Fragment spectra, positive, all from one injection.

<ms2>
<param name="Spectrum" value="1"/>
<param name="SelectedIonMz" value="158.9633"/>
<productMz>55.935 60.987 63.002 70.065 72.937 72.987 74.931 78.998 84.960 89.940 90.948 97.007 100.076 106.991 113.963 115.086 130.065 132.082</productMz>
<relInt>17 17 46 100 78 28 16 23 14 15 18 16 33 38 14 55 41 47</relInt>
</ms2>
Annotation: Likely inorganic or metal-containing ion. A better scan would help confirm this. Observed at 394 s.

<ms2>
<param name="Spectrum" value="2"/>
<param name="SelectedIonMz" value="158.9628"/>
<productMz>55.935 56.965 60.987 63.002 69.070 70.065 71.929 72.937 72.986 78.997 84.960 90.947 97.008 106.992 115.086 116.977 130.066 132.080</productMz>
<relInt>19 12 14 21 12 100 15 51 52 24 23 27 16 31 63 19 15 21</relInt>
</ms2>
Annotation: Likely inorganic or metal-containing ion. A better scan would help confirm this. Observed at 396 s.

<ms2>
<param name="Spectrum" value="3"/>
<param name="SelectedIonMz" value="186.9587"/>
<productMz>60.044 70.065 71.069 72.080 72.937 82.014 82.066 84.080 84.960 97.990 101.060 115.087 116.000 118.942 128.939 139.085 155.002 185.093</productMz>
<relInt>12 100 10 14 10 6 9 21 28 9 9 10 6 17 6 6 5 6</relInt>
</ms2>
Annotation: No confident match or formula. Observed at 405 s.

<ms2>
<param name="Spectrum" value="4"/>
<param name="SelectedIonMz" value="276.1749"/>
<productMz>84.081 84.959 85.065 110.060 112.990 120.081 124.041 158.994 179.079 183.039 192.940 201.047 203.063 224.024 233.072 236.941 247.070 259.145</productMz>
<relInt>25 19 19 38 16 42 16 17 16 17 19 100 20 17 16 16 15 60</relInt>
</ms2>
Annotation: Precursor loses NH3 to 259.145. Fragments with one fitting formula: 120.081 C8H10N+, 84.081 C5H10N+. Observed at 412 s.

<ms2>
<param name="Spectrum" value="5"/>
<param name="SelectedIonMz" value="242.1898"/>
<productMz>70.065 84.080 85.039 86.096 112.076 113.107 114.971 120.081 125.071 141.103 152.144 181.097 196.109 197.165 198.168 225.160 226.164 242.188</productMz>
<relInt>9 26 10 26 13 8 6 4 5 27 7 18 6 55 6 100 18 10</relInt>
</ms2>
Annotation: C12H24N3O2+; most likely C12H23N3O2 as [M+H]+. No structure assigned. Observed at 415 s.
Peak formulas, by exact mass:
- 242.188 = C12H24N3O2+ (precursor)
- 225.160 = C12H21N2O2+ (NH3 lost)
- 197.165 = C11H21N2O+ (CH3NO lost)
- 152.144 = C10H18N+ (C2H6N2O2 lost)
- 141.103 = C7H13N2O+
- 125.071 = C6H9N2O+
- 120.081 = C8H10N+
- 113.107 = C6H13N2+
- 112.076 = C6H10NO+
- 86.096 = C5H12N+
- 85.039 = C3H5N2O+
- 84.080 = C5H10N+
- 70.065 = C4H8N+
Structure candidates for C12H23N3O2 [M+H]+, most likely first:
- 3-(4-aminobutyl)-6-(2-methylpropyl)piperazine-2,5-dione, CC(C)CC1NC(=O)C(CCCCN)NC1=O 23%
- 3-(4-aminobutyl)-6-[(2S)-butan-2-yl]piperazine-2,5-dione, CCC(C)C1NC(=O)C(CCCCN)NC1=O (in silico) 10%
- none of these 67%

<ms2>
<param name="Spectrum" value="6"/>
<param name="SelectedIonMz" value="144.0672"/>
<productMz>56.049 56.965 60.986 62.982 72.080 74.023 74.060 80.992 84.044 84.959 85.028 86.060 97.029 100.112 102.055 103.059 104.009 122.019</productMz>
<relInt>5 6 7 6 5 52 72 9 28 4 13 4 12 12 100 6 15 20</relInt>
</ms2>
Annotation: Tentatively Acetyl-homoserine lactone, CC(=O)NC1CCOC1=O or a related isomer (C6H9NO3, [M+H]+). Class: Carboxylic acids and derivatives. Observed at 420 s.
Peak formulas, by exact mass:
- 102.055 = C4H8NO2+ (C2H2O lost)
- 97.029 = C5H5O2+ (CH5NO lost)
- 86.060 = C4H8NO+ (C2H2O2 lost)
- 85.028 = C4H5O2+ (C2H5NO lost)
- 84.044 = C4H6NO+ (C2H4O2 lost)
- 74.060 = C3H8NO+ (C3H2O2 lost)
- 74.023 = C2H4NO2+ (C4H6O lost)
- 72.080 = C4H10N+ (C2O3 lost)
- 56.049 = C3H6N+ (C3H4O3 lost)
Structure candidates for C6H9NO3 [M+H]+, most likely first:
- Acetyl-homoserine lactone, CC(=O)NC1CCOC1=O 41%
- none of these 59%

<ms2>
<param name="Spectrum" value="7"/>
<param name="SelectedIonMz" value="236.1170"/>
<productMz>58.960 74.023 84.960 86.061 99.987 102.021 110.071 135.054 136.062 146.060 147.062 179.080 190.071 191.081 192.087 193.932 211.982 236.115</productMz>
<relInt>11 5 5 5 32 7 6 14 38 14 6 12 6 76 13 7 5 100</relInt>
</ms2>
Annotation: Ion formula probably C10H14N5O2+. A better scan would help confirm this. Observed at 421 s.

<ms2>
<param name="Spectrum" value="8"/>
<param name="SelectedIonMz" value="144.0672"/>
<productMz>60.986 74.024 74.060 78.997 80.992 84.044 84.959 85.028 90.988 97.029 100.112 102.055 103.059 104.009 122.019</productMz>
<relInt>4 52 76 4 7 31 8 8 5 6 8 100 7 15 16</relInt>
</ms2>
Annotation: Tentatively Acetyl-homoserine lactone, CC(=O)NC1CCOC1=O or a related isomer (C6H9NO3, [M+H]+). Class: Carboxylic acids and derivatives. Observed at 422 s.
Peak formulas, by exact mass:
- 102.055 = C4H8NO2+ (C2H2O lost)
- 97.029 = C5H5O2+ (CH5NO lost)
- 85.028 = C4H5O2+ (C2H5NO lost)
- 84.044 = C4H6NO+ (C2H4O2 lost)
- 74.060 = C3H8NO+ (C3H2O2 lost)
- 74.024 = C2H4NO2+ (C4H6O lost)
Structure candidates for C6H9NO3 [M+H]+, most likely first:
- Acetyl-homoserine lactone, CC(=O)NC1CCOC1=O 42%
- none of these 58%

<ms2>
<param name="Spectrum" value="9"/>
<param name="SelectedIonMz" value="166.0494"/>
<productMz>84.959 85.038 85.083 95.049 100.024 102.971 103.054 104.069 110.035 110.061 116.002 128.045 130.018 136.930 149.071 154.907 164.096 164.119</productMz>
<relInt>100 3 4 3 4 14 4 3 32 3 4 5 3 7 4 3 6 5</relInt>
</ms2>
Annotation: Composition C6H9NNaO3+; not identified further. Another ion of the same compound would help confirm this. Some main peaks are unassigned, so the spectrum may be mixed. Observed at 422 s.

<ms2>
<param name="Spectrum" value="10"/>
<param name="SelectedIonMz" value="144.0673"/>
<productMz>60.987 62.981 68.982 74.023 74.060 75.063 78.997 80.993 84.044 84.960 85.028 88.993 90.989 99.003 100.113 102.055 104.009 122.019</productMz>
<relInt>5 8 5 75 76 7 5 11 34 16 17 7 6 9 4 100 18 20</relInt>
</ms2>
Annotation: Tentatively Acetyl-homoserine lactone, CC(=O)NC1CCOC1=O or a related isomer (C6H9NO3, [M+H]+). Class: Carboxylic acids and derivatives. Observed at 423 s.
Peak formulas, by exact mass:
- 102.055 = C4H8NO2+ (C2H2O lost)
- 85.028 = C4H5O2+ (C2H5NO lost)
- 84.044 = C4H6NO+ (C2H4O2 lost)
- 74.060 = C3H8NO+ (C3H2O2 lost)
- 74.023 = C2H4NO2+ (C4H6O lost)
Structure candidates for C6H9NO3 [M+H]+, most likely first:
- Acetyl-homoserine lactone, CC(=O)NC1CCOC1=O 41%
- none of these 59%

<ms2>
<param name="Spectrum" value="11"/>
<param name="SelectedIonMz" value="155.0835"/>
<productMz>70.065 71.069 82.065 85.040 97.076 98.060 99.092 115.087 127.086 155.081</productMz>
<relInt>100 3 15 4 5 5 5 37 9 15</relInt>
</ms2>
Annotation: [M+H]+ of C7H10N2O2; probably Cyclo-prolylglycine, O=C1NCC(=O)N2CCCC12 or a near isomer. Class: Carboxylic acids and derivatives. Observed at 425 s.
Peak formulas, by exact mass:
- 155.081 = C7H11N2O2+ (precursor)
- 127.086 = C6H11N2O+ (CO lost)
- 99.092 = C5H11N2+ (C2O2 lost)
- 98.060 = C5H8NO+ (C2H3NO lost)
- 97.076 = C5H9N2+ (C2H2O2 lost)
- 82.065 = C5H8N+ (C2H3NO2 lost)
- 70.065 = C4H8N+ (C3H3NO2 lost)
Structure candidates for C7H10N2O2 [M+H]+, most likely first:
- Cyclo-prolylglycine, O=C1NCC(=O)N2CCCC12 88%
- none of these 12%

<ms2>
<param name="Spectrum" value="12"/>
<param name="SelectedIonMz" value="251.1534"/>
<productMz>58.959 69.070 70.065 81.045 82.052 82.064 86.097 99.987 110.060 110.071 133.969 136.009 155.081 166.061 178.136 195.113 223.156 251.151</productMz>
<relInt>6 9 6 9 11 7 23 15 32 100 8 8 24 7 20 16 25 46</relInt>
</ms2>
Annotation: C12H19N4O2+; most likely C12H18N4O2 as [M+H]+. No structure assigned. Class: Carboxylic acids and derivatives. Observed at 426 s.
Peak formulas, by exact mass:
- 251.151 = C12H19N4O2+ (precursor)
- 223.156 = C11H19N4O+ (CO lost)
- 195.113 = C10H15N2O2+ (C2H4N2 lost)
- 166.061 = C7H8N3O2+ (C5H11N lost)
- 155.081 = C7H11N2O2+ (C5H8N2 lost)
- 110.071 = C5H8N3+
- 110.060 = C6H8NO+
- 86.097 = C5H12N+
- 82.064 = C5H8N+
- 81.045 = C4H5N2+
- 70.065 = C4H8N+
- 69.070 = C5H9+

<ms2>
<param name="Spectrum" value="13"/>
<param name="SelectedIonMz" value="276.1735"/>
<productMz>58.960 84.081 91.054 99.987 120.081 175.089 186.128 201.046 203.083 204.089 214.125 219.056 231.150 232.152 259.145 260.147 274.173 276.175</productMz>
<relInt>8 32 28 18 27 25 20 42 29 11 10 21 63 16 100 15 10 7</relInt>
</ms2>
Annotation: C15H22N3O2+; most likely C15H21N3O2 as [M+H]+. No structure assigned. Observed at 427 s.
Peak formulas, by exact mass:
- 259.145 = C15H19N2O2+ (NH3 lost)
- 231.150 = C14H19N2O+ (CH3NO lost)
- 203.083 = C11H11N2O2+ (C4H11N lost)
- 186.128 = C13H16N+ (C2H6N2O2 lost)
- 120.081 = C8H10N+
- 91.054 = C7H7+
- 84.081 = C5H10N+

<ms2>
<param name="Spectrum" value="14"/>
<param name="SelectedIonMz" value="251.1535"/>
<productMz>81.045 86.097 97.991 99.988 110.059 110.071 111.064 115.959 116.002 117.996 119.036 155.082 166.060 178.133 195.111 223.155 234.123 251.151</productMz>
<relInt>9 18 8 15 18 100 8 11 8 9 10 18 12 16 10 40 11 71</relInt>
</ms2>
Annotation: C12H19N4O2+; most likely C12H18N4O2 as [M+H]+. No structure assigned. Class: Carboxylic acids and derivatives. Observed at 428 s.
Peak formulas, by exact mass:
- 251.151 = C12H19N4O2+ (precursor)
- 234.123 = C12H16N3O2+ (NH3 lost)
- 223.155 = C11H19N4O+ (CO lost)
- 178.133 = C10H16N3+ (C2H3NO2 lost)
- 155.082 = C7H11N2O2+ (C5H8N2 lost)
- 119.036 = C5H3N4+
- 110.071 = C5H8N3+
- 110.059 = C6H8NO+
- 86.097 = C5H12N+
- 81.045 = C4H5N2+
Structure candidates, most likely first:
- Histidinyl-Leucine, CC(C)CC(NC(=O)C(N)Cc1c[nH]cn1)C(=O)O as [M+H-H2O]+ 9%
- Cyclo(histidyl-leucyl), CC(C)CC1NC(=O)C(Cc2cnc[nH]2)NC1=O as [M+H]+ 9%
- Histidinyl-Isoleucine, CCC(C)C(NC(=O)C(N)Cc1c[nH]cn1)C(=O)O as [M+H-H2O]+ 8%
- none of these 74%

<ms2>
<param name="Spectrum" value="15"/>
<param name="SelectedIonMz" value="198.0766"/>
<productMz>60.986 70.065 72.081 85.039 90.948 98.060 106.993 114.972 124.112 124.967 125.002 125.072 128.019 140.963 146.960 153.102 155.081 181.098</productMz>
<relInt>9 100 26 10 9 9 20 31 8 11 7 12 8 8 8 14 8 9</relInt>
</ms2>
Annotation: Fragments with one fitting formula: 125.072 C6H9N2O+, 72.081 C4H10N+, 70.065 C4H8N+. Observed at 430 s.

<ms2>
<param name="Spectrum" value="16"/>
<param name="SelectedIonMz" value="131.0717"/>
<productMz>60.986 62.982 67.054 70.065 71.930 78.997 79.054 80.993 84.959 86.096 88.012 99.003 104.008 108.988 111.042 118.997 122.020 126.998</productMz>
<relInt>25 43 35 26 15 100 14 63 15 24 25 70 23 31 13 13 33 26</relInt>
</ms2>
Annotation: Precursor loses CH2O2 + H2O to 67.054. Fragments with one fitting formula: 79.054 C6H7+, 70.065 C4H8N+, 67.054 C5H7+. Observed at 434 s.

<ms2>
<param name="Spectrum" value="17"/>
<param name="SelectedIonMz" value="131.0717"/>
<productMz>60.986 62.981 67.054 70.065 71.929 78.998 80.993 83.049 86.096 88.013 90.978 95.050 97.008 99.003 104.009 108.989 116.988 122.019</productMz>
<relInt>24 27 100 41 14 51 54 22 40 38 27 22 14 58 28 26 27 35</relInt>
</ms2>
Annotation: Precursor loses 2 H2O to 95.050, CH2O2 + H2O to 67.054. Fragments with one fitting formula: 70.065 C4H8N+, 67.054 C5H7+. Observed at 436 s.

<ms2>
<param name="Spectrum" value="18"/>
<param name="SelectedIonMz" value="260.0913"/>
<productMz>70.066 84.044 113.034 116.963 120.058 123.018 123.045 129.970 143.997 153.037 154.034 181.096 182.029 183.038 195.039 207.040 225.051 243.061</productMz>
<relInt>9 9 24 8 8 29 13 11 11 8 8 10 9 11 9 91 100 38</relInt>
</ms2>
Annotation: Tentatively Pyrazofurin, NC(=O)c1n[nH]c(C2OC(CO)C(O)C2O)c1O (C9H13N3O6, [M+H]+). Observed at 437 s.
Peak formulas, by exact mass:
- 243.061 = C9H11N2O6+ (NH3 lost)
- 225.051 = C9H9N2O5+ (H2O + NH3 lost)
- 207.040 = C9H7N2O4+ (2 H2O + NH3 lost)
- 195.039 = C8H7N2O4+ (CH7NO2 lost)
- 154.034 = C3H8NO6+
- 123.045 = C7H7O2+
- 123.018 = C5H3N2O2+
- 113.034 = C4H5N2O2+
- 84.044 = C4H6NO+
- 70.066 = C4H8N+
Structure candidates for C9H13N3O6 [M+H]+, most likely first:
- Pyrazofurin, NC(=O)c1n[nH]c(C2OC(CO)C(O)C2O)c1O 57%
- none of these 43%

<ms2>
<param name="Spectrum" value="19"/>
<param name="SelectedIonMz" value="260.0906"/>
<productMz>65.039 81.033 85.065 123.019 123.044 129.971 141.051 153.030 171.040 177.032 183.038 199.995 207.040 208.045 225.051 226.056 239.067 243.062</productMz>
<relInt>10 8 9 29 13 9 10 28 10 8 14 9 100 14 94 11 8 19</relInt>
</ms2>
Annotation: Tentatively Pyrazofurin, NC(=O)c1n[nH]c(C2OC(CO)C(O)C2O)c1O (C9H13N3O6, [M+H]+). Class: Nucleoside and nucleotide analogues. Observed at 439 s.
Peak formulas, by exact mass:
- 243.062 = C9H11N2O6+ (NH3 lost)
- 225.051 = C9H9N2O5+ (H2O + NH3 lost)
- 207.040 = C9H7N2O4+ (2 H2O + NH3 lost)
- 171.040 = C6H7N2O4+ (C3H7NO2 lost)
- 153.030 = C6H5N2O3+
- 141.051 = C2H9N2O5+
- 123.044 = C7H7O2+
- 123.019 = C5H3N2O2+
- 85.065 = C5H9O+
- 81.033 = C5H5O+
- 65.039 = C5H5+
Structure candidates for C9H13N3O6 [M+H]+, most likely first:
- Pyrazofurin, NC(=O)c1n[nH]c(C2OC(CO)C(O)C2O)c1O 61%
- none of these 39%

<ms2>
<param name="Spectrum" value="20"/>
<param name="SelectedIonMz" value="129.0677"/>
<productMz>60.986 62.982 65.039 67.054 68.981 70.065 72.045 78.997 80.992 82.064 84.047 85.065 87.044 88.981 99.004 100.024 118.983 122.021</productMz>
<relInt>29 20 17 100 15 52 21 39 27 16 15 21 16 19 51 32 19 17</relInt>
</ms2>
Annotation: Ion formula probably C5H9N2O2+. Some main peaks are unassigned, so the spectrum may be mixed. Observed at 446 s.

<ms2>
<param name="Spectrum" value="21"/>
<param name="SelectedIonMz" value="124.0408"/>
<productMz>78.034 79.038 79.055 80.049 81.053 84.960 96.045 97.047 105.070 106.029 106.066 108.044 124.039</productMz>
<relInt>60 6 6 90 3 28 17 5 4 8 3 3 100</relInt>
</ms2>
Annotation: C6H6NO2+; most likely C6H5NO2 as [M+H]+. No structure assigned. Observed at 451 s.
Peak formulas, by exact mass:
- 124.039 = C6H6NO2+ (precursor)
- 106.029 = C6H4NO+ (H2O lost)
- 96.045 = C5H6NO+ (CO lost)
- 80.049 = C5H6N+ (CO2 lost)
- 78.034 = C5H4N+ (CH2O2 lost)

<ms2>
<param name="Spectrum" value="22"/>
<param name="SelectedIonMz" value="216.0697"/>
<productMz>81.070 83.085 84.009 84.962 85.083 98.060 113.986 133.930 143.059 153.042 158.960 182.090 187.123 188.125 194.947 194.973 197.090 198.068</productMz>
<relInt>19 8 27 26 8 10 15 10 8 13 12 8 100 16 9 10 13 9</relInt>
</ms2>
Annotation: Fragments with one fitting formula: 84.009 C3H2NO2+, 83.085 C6H11+, 81.070 C6H9+. Observed at 452 s.

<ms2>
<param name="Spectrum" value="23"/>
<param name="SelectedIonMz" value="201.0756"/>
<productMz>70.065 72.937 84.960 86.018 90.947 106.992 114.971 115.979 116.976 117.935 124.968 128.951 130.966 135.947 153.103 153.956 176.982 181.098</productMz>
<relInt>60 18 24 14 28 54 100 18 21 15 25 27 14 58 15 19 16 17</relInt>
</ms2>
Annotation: Fragments with one fitting formula: 70.065 C4H8N+. Observed at 454 s.

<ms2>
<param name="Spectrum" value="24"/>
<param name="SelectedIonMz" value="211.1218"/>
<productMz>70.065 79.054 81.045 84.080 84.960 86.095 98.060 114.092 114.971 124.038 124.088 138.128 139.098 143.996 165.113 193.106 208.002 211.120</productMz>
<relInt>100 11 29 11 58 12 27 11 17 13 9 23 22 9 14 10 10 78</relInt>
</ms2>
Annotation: Ion formula probably C9H15N4O2+. This spectrum alone may not be enough to confirm it. Observed at 455 s.
Peak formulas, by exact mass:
- 211.120 = C9H15N4O2+ (precursor)
- 165.113 = C8H13N4+ (CH2O2 lost)
- 139.098 = C6H11N4+ (C3H4O2 lost)
- 124.088 = C6H10N3+ (C3H5NO2 lost)
- 114.092 = C6H12NO+ (C3H3N3O lost)
- 98.060 = C5H8NO+
- 81.045 = C4H5N2+
- 79.054 = C6H7+
- 70.065 = C4H8N+

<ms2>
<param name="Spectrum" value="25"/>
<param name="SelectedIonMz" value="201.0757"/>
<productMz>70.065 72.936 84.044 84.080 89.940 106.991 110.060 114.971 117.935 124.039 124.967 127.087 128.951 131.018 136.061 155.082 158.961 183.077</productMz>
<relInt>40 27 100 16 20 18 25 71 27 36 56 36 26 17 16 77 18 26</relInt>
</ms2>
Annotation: Fragments with one fitting formula: 127.087 C6H11N2O+, 84.044 C4H6NO+, 70.065 C4H8N+. Observed at 458 s.

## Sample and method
Source: Nocardia
Instrument: maXis
Preparation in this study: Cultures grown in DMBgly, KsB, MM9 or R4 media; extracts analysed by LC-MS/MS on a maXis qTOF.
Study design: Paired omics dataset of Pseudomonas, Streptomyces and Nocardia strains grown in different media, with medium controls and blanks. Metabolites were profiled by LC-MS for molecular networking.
Strain: IFM0406
Medium: MM9
Title: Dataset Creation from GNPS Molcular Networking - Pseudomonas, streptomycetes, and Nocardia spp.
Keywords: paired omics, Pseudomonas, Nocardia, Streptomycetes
